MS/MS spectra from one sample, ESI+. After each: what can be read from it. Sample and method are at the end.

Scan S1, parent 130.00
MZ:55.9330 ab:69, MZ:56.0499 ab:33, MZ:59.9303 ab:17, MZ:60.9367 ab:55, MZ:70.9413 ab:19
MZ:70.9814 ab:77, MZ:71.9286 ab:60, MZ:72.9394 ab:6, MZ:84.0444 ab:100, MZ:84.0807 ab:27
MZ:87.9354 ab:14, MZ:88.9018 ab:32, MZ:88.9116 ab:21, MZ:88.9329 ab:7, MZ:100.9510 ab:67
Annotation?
Reads as inorganic or metal-containing ion. This scan alone may not settle the call. Retention time: 2.4 min.

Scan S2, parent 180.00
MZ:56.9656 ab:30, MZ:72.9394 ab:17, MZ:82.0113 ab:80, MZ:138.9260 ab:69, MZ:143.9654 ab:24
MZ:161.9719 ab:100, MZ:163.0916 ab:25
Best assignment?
Reads as inorganic or metal-containing ion. Retention time: 2.4 min.

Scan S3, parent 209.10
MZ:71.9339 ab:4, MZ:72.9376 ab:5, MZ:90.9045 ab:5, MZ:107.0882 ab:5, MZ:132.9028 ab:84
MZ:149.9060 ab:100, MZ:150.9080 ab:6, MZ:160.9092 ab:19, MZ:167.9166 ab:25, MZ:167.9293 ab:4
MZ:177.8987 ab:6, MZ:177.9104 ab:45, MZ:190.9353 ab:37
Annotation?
Reads as inorganic or metal-containing ion. Retention time: 2.5 min.

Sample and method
Organism: Mus musculus
Instrument: ABI Sciex 5600 TripleTOF
Preparation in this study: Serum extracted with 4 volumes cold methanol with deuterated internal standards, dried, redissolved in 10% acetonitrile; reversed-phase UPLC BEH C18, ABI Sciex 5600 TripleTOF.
Genotype: wild type
Treatment: untreated control
Material: serum
This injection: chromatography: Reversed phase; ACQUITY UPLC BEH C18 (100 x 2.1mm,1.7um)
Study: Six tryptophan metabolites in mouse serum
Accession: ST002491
